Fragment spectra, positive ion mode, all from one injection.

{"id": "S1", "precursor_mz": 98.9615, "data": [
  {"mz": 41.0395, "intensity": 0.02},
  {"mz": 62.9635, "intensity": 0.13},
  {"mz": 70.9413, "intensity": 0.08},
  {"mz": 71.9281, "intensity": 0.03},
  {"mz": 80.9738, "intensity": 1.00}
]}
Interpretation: Reads as inorganic or metal-containing ion. Confidence 0.80. RT = 28.8 min

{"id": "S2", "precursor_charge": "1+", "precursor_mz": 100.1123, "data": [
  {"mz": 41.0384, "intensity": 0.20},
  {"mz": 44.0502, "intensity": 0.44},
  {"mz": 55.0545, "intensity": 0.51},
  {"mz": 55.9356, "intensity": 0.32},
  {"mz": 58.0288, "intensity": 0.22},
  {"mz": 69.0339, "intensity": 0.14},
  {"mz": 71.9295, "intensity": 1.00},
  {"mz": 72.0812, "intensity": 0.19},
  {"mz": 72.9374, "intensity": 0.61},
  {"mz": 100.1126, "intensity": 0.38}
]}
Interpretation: Neutral losses: C2H4 to 72.0812, C2H7N to 55.0545, C4H8 to 44.0502, C3H9N to 41.0384. C6H14N+; most likely C6H13N as [M+H]+. No structure assigned. Some main peaks are unassigned, so the spectrum may be mixed. RT = 28.9 min

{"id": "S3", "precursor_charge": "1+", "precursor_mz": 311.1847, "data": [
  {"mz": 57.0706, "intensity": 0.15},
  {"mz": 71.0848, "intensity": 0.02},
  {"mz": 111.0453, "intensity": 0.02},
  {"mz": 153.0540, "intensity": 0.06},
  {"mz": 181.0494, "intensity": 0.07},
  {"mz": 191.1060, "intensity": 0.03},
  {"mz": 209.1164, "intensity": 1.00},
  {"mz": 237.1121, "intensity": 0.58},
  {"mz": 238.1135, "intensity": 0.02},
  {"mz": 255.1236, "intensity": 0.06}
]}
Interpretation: C17H27O5+; most likely C17H26O5 as [M+H]+. No structure assigned. Confidence 0.82. RT = 29.0 min

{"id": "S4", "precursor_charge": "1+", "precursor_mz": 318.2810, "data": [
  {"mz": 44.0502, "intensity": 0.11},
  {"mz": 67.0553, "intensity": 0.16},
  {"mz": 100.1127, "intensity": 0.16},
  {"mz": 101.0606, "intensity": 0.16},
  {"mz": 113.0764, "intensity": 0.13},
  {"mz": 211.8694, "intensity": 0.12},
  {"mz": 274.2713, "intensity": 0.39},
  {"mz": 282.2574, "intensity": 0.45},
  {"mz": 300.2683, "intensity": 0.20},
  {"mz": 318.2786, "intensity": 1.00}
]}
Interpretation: By mass alone: 101.0606 C5H9O2+, 100.1127 C6H14N+, 67.0553 C5H7+. RT = 29.0 min

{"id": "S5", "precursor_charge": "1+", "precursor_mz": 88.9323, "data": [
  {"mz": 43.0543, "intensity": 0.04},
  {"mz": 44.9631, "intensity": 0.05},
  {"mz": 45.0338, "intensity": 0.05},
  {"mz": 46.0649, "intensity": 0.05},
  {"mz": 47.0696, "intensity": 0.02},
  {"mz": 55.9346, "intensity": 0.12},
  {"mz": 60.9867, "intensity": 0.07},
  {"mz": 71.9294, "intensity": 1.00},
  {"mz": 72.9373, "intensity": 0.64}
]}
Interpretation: Reads as inorganic or metal-containing ion. Confidence 0.80. RT = 29.0 min

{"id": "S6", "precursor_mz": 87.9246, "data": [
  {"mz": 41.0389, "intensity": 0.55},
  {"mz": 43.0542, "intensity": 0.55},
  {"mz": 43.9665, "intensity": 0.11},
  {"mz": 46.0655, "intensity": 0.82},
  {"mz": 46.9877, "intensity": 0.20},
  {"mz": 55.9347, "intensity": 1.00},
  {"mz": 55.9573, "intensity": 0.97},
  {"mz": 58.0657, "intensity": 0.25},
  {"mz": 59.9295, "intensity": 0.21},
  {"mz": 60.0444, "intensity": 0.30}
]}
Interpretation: Neutral losses: CO to 59.9295. RT = 29.1 min

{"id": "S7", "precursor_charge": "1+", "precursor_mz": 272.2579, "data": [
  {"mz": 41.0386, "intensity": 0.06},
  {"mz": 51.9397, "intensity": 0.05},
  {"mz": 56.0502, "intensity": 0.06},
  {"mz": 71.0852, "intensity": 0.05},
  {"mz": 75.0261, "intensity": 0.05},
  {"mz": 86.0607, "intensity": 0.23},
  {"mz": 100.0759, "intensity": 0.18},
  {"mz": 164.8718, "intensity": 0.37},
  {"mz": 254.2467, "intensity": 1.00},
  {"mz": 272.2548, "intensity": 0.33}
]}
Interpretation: Neutral losses: H2O to 254.2467. C16H34NO2+; most likely C16H33NO2 as [M+H]+. No structure assigned. Confidence 0.80. RT = 29.1 min

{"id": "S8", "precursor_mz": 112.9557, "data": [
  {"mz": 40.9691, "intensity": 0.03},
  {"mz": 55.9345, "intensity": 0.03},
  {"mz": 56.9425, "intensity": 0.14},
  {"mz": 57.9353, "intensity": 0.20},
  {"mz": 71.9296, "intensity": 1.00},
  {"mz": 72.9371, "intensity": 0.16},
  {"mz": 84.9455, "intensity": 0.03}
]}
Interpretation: Reads as inorganic or metal-containing ion. Confidence 0.80. RT = 29.2 min

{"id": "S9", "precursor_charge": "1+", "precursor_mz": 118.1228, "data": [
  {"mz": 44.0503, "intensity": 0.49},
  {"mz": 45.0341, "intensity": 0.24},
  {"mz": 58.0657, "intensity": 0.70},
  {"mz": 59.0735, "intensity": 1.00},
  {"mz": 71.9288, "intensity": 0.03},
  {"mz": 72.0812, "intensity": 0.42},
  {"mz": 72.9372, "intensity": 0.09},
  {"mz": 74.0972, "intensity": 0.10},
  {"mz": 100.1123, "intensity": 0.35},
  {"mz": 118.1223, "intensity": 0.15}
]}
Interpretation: Neutral losses: H2O to 100.1123, C2H6O to 72.0812. Likely N,N-Diethylethanolamine, CCN(CC)CCO (C6H15NO, [M+H]+). Confidence 0.80. RT = 29.2 min.
Ranked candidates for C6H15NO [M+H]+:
N,N-Diethylethanolamine, CCN(CC)CCO: 80%
not listed: 20%

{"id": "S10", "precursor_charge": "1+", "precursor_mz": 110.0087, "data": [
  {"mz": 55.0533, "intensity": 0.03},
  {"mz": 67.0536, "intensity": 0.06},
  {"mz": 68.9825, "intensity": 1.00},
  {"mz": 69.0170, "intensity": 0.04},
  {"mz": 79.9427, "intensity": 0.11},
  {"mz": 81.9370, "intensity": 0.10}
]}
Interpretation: Reads as inorganic or metal-containing ion. Confidence 0.80. RT = 29.2 min

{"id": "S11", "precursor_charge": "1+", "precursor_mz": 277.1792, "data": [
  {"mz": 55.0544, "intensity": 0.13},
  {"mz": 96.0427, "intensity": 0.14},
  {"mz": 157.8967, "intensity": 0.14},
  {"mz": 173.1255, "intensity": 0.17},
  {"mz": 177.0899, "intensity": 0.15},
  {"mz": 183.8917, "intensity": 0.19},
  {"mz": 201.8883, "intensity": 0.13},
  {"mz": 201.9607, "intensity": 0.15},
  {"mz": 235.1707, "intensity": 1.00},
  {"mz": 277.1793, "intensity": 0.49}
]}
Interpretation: Best ion formula, uncertain: C17H25O3+. Confidence 0.78. RT = 29.3 min

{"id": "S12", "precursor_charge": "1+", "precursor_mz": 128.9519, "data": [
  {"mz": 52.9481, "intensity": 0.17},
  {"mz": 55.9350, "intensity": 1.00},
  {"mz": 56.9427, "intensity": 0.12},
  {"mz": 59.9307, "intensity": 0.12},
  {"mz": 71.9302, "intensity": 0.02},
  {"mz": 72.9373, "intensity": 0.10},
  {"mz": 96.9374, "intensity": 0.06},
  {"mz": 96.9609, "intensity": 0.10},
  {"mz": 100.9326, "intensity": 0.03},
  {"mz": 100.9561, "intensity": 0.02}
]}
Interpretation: Reads as inorganic or metal-containing ion. Confidence 0.80. RT = 29.3 min

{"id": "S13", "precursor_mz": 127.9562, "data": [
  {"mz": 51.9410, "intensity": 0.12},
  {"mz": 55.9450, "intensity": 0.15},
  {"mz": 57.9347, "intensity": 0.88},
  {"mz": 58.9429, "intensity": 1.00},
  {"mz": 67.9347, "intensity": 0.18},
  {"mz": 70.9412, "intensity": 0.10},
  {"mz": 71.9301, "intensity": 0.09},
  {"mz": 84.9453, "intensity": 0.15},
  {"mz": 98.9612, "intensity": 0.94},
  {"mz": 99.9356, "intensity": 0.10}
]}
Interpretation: Reads as inorganic or metal-containing ion. Confidence 0.80. RT = 29.6 min

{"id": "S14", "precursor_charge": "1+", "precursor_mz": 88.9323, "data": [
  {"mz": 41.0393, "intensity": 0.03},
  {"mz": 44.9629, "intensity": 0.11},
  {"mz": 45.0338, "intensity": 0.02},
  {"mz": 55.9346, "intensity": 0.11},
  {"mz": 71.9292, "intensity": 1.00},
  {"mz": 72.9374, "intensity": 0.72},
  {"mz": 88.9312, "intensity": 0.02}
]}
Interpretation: Reads as inorganic or metal-containing ion. Confidence 0.80. RT = 29.6 min

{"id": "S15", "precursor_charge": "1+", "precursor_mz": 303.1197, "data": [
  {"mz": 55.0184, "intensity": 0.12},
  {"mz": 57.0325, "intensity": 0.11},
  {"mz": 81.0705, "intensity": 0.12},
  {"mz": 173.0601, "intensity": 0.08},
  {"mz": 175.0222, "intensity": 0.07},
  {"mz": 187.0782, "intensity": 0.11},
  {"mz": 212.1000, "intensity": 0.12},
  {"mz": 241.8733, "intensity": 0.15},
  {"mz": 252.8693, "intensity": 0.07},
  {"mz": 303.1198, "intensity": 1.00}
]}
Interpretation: By mass alone: 81.0705 C6H9+, 57.0325 C3H5O+, 55.0184 C3H3O+. RT = 29.6 min

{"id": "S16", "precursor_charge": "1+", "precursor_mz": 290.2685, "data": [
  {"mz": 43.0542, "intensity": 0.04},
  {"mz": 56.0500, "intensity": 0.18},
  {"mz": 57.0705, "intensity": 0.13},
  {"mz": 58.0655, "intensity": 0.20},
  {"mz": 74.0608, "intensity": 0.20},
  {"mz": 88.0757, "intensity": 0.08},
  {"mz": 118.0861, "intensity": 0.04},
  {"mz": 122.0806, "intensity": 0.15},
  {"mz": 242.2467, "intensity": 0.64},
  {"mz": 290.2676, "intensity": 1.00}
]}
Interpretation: C16H36NO3+; most likely C16H35NO3 as [M+H]+. No structure assigned. Confidence 0.88. RT = 29.7 min.
Ranked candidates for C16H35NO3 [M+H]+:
N,N-bis(2-hydroxyethyl)dodecan-1-amine oxide, CCCCCCCCCCCC[N+]([O-])(CCO)CCO: 49%
not listed: 51%

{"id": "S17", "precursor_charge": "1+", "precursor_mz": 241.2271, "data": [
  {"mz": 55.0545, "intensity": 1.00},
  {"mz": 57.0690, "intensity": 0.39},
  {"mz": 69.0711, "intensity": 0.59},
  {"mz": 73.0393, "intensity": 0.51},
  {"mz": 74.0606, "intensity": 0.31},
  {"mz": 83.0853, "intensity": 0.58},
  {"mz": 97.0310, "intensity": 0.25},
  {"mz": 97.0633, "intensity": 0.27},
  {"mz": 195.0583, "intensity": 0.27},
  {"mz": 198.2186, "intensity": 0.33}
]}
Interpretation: C14H29N2O+; most likely C14H28N2O as [M+H]+. No structure assigned. Confidence 0.80. RT = 29.7 min

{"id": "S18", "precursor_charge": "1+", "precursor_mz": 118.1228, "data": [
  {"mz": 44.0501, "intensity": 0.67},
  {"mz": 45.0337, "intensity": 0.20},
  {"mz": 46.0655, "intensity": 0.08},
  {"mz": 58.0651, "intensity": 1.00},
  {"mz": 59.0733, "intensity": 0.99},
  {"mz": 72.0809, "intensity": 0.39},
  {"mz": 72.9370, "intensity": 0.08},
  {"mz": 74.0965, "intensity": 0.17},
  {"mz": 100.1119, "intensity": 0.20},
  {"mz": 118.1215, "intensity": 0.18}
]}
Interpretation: Neutral losses: H2O to 100.1119, C2H6O to 72.0809. Likely N,N-Diethylethanolamine, CCN(CC)CCO (C6H15NO, [M+H]+). Confidence 0.80. RT = 29.7 min.
Ranked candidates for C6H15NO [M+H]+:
N,N-Diethylethanolamine, CCN(CC)CCO: 80%
not listed: 20%

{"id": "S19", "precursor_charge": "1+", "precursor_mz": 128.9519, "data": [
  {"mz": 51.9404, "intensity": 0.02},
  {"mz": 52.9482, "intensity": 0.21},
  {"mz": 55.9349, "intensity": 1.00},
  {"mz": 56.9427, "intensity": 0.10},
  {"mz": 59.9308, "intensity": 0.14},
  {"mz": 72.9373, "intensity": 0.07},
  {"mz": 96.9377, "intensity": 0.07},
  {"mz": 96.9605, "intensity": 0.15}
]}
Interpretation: Reads as inorganic or metal-containing ion. Confidence 0.80. RT = 29.9 min

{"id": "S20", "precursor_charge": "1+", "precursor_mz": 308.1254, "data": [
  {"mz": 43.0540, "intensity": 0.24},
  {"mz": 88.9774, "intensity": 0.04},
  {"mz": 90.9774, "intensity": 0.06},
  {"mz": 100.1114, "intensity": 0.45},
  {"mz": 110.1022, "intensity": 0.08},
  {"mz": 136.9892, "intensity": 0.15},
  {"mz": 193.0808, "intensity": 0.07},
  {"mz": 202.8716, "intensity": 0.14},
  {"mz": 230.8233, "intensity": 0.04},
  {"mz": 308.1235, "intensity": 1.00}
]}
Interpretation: By mass alone: 100.1114 C6H14N+, 43.0540 C3H7+. RT = 30.0 min

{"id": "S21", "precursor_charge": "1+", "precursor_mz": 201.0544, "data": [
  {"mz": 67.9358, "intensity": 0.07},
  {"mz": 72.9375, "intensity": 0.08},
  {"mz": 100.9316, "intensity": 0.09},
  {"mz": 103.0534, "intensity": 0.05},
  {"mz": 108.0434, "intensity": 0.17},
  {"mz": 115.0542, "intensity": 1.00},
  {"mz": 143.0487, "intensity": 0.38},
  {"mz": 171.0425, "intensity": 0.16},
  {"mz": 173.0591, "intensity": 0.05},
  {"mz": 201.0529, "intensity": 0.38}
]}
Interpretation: Neutral losses: CH2O to 171.0425, C3H2O3 to 115.0542. Best ion formula, uncertain: C12H9O3+. The call may need more than this one scan. Confidence 0.73. RT = 30.0 min.
Ranked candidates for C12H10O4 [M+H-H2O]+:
Piperic Acid, O=C(O)C=CC=Cc1ccc2c(c1)OCO2: 30%
not listed: 70%

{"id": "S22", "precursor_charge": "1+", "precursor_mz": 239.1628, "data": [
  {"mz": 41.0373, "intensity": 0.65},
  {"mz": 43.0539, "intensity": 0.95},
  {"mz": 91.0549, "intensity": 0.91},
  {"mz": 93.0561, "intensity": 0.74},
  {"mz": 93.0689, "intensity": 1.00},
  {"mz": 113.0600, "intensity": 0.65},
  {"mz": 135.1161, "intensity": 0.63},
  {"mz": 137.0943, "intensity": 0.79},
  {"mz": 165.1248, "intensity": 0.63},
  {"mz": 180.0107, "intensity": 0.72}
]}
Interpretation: By mass alone: 43.0539 C3H7+, 41.0373 C3H5+. Ranked ion formulas (unconfirmed): C14H23O3+ (score 0.17, explains 40%). RT = 30.2 min

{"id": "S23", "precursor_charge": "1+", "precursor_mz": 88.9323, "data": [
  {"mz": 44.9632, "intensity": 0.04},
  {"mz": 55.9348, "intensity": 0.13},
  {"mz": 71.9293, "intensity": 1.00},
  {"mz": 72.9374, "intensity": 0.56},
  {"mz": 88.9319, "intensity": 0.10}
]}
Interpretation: Reads as inorganic or metal-containing ion. Confidence 0.80. RT = 30.2 min

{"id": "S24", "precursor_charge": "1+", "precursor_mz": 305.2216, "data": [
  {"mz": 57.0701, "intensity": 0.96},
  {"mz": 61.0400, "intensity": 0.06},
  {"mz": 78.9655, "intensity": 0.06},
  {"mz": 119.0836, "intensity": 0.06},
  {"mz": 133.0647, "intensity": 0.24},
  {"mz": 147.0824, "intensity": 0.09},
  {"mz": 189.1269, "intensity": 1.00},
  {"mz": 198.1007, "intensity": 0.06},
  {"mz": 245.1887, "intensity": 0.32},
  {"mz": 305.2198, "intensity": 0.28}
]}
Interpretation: C18H29N2O2+; most likely C18H28N2O2 as [M+H]+. No structure assigned. Confidence 0.74. RT = 30.2 min

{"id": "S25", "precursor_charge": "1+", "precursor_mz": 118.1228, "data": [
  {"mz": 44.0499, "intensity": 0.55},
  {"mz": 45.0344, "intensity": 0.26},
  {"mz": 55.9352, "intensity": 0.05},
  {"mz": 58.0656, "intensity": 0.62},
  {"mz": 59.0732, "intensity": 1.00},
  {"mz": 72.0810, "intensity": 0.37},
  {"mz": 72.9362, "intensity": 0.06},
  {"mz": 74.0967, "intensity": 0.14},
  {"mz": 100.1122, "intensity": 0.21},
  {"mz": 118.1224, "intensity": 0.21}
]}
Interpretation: Neutral losses: H2O to 100.1122, C2H6O to 72.0810. Likely N,N-Diethylethanolamine, CCN(CC)CCO (C6H15NO, [M+H]+). Confidence 0.80. RT = 30.3 min.
Ranked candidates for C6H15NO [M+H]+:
N,N-Diethylethanolamine, CCN(CC)CCO: 80%
not listed: 20%

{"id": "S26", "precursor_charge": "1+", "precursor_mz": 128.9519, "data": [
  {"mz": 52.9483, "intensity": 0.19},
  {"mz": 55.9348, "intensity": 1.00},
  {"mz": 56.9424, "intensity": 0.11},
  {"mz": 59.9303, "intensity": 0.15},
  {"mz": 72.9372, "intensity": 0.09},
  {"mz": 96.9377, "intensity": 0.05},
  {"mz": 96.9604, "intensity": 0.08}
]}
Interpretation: Reads as inorganic or metal-containing ion. Confidence 0.80. RT = 30.5 min

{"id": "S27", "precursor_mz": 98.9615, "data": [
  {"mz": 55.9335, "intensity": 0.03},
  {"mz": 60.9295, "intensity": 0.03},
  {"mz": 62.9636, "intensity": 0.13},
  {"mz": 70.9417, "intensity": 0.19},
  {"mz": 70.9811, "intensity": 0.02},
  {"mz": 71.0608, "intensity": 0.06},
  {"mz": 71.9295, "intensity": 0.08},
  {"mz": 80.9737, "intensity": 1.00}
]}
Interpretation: Reads as inorganic or metal-containing ion. Confidence 0.80. RT = 30.7 min

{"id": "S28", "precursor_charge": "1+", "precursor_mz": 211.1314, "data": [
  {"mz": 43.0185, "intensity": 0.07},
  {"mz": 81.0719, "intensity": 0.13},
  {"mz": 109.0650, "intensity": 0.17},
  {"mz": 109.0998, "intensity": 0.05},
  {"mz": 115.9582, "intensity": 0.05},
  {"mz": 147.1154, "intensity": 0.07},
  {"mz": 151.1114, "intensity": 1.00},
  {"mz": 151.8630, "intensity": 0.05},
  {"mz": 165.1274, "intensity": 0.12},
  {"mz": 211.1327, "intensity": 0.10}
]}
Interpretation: C12H19O3+; most likely C12H18O3 as [M+H]+. No structure assigned. Confidence 0.87. RT = 30.7 min.
Ranked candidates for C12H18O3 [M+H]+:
Jasmonic acid, CCC=CCC1C(=O)CCC1CC(=O)O: 21%
CCCc1oc(CCC(=O)O)c(C)c1C (in silico): 9%
not listed: 70%

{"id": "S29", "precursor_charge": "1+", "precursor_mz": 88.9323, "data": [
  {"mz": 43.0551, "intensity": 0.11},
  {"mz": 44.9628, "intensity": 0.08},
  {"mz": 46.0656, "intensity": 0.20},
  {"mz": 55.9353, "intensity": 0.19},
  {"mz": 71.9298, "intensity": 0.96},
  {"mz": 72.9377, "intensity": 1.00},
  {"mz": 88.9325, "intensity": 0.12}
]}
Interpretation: Reads as inorganic or metal-containing ion. Confidence 0.80. RT = 30.7 min

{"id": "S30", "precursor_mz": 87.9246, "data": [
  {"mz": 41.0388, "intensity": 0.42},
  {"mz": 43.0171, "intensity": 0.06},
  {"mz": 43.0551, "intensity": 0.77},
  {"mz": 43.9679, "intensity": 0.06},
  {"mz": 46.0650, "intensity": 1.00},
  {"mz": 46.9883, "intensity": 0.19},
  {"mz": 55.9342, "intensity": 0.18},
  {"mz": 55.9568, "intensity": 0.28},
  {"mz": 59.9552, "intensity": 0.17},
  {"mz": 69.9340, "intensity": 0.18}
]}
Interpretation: No confident match or formula. RT = 30.8 min

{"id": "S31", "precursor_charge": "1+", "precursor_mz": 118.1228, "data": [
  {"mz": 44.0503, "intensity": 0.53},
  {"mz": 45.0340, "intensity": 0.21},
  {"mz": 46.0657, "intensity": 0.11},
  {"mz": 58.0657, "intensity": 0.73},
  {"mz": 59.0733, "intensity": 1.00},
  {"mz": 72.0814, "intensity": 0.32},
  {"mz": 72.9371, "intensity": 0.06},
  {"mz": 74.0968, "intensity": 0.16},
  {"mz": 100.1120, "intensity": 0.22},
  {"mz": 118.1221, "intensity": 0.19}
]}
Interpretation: Neutral losses: H2O to 100.1120, C2H6O to 72.0814. Likely N,N-Diethylethanolamine, CCN(CC)CCO (C6H15NO, [M+H]+). Confidence 0.80. RT = 31.0 min.
Ranked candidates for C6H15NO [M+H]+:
N,N-Diethylethanolamine, CCN(CC)CCO: 80%
not listed: 20%

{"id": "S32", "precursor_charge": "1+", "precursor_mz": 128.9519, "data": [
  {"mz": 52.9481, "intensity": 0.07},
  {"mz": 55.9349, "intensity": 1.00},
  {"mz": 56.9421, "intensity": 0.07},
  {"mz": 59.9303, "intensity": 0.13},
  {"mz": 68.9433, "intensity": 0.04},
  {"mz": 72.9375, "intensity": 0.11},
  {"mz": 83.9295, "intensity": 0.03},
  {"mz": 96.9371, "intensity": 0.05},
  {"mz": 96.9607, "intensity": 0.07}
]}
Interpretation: Reads as inorganic or metal-containing ion. Confidence 0.80. RT = 31.0 min

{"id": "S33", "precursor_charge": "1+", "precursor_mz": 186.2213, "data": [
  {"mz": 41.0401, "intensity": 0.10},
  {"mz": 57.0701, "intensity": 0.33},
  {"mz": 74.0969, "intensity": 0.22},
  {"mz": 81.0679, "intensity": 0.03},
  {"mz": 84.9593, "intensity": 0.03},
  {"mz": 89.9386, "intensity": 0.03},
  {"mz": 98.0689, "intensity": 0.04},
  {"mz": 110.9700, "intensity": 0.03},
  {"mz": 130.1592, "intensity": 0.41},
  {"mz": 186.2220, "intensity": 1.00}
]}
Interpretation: Neutral losses: C4H8 to 130.1592. By mass alone: 130.1592 C8H20N+, 74.0969 C4H12N+, 57.0701 C4H9+. Ranked ion formulas (unconfirmed): C12H28N+ (score 0.74, explains 44%). The first would be C12H27N as [M+H]+. RT = 31.2 min

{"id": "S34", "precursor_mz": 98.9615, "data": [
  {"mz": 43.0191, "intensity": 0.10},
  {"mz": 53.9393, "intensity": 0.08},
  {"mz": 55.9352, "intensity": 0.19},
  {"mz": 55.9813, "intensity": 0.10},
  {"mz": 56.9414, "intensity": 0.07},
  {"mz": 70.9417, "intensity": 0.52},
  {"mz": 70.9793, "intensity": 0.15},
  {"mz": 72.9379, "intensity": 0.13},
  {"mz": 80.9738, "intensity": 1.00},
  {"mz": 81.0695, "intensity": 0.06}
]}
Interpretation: Reads as inorganic or metal-containing ion. Confidence 0.80. RT = 31.2 min

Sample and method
Species: Homo sapiens
MS platform: 6545 Q-TOF LC/MS
Study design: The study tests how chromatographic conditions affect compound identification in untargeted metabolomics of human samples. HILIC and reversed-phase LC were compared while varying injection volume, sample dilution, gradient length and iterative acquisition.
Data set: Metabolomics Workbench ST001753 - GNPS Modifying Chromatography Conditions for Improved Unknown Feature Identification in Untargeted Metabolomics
